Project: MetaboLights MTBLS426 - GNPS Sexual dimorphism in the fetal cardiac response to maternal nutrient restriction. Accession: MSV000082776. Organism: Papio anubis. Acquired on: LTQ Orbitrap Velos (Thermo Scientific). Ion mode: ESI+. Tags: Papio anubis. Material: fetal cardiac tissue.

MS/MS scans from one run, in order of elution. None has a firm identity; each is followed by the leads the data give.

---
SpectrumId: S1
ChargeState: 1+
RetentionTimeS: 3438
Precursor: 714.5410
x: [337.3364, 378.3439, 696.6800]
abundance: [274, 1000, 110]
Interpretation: The ion is C40H77NO7P+. This scan alone may not settle the call.

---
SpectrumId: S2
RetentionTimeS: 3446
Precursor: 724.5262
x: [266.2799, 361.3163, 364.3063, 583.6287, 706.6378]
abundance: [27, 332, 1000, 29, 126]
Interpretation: The ion is C41H75NO7P+. This scan alone may not settle the call.

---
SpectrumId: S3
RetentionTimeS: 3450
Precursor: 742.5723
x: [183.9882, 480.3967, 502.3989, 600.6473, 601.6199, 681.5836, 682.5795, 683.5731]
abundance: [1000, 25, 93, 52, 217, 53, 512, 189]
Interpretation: Best ion formula, uncertain: C42H81NO7P+. This scan alone may not settle the call.

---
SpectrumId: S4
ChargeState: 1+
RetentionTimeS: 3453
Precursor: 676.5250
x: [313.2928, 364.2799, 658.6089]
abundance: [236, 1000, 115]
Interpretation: Best ion formula, uncertain: C37H75NO7P+.

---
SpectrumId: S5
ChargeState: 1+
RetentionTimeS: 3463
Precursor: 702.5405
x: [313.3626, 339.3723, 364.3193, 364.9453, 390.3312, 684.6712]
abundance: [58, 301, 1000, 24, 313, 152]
label: [null, null, "C23H42NO2+", null, null, null]
Interpretation: C39H77NO7P+; most likely C39H76NO7P as [M+H]+. No structure assigned. Class: Glycerophospholipids. This scan alone may not settle the call.

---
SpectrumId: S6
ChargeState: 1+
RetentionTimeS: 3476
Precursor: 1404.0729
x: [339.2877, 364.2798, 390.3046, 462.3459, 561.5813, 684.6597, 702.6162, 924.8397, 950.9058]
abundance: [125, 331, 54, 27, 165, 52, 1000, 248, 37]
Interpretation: The ion is C78H153N2O14P2+. This ion alone may not settle the call. Some main peaks are unassigned, so the spectrum may be mixed.

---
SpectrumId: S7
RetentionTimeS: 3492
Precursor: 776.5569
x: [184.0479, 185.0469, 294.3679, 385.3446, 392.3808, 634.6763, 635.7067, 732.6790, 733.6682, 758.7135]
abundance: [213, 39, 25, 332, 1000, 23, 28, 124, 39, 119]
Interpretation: Best ion formula, uncertain: C45H79NO7P+. Some main peaks are unassigned, so the spectrum may be mixed.

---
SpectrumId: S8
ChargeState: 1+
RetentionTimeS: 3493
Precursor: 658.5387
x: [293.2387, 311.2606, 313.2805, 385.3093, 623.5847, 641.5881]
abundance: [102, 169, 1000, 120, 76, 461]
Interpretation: Best ion formula, uncertain: C41H72NO5+. Some main peaks are unassigned, so the spectrum may be mixed.

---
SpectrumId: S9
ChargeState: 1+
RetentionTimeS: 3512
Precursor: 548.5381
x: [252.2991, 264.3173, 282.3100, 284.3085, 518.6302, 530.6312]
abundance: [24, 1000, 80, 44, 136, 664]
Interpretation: The ion is C36H70NO2+. This scan alone may not settle the call. Some main peaks are unassigned, so the spectrum may be mixed.

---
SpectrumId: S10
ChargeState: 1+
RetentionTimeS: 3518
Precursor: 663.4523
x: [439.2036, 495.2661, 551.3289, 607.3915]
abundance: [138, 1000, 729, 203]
label: ["C26H32O4P+", "C30H40O4P+", "C34H48O4P+", "C38H56O4P+ (loss of C4H8)"]
Interpretation: Likely Tris(2,4-di-tert-butylphenyl)phosphate, CC(C)(C)c1ccc(OP(=O)(Oc2ccc(C(C)(C)C)cc2C(C)(C)C)Oc2ccc(C(C)(C)C)cc2C(C)(C)C)c(C(C)(C)C)c1 (C42H63O4P, [M+H]+). Class: Organic phosphoric acids and derivatives.
Candidates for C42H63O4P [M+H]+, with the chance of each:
Tris(2,4-di-tert-butylphenyl)phosphate, CC(C)(C)c1ccc(OP(=O)(Oc2ccc(C(C)(C)C)cc2C(C)(C)C)Oc2ccc(C(C)(C)C)cc2C(C)(C)C)c(C(C)(C)C)c1 0.80
tris(3,5-ditert-butylphenyl) phosphate, CC(C)(C)c1cc(OP(=O)(Oc2cc(C(C)(C)C)cc(C(C)(C)C)c2)Oc2cc(C(C)(C)C)cc(C(C)(C)C)c2)cc(C(C)(C)C)c1 0.04
none of these 0.16

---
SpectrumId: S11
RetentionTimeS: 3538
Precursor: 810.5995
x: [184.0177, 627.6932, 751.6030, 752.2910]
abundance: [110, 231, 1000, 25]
label: [null, null, "C45H84O6P+ (loss of CHNO2)", null]
Interpretation: Best ion formula, uncertain: C46H85NO8P+. Class: Glycerophospholipids.

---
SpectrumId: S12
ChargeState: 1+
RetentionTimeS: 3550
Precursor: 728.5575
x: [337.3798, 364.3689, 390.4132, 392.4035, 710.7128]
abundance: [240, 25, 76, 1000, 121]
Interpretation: The ion is C41H79NO7P+. This scan alone may not settle the call.

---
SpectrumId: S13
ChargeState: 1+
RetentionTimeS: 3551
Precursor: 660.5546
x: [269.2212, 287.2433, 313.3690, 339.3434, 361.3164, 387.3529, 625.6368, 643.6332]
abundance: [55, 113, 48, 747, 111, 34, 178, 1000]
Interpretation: The ion is C41H74NO5+. This scan alone may not settle the call. Some main peaks are unassigned, so the spectrum may be mixed.

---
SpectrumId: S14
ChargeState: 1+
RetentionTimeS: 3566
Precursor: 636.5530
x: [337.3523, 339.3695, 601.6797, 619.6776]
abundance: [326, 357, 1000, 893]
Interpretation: Likely inorganic or metal-containing ion.

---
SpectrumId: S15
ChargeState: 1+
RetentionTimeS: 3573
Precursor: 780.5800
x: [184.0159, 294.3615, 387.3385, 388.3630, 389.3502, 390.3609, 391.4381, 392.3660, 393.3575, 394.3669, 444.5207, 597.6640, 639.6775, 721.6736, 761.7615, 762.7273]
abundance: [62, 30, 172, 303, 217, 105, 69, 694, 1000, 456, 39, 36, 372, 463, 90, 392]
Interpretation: Best ion formula, uncertain: C45H81NO7P+. The selected precursor is its M+2 isotope peak.
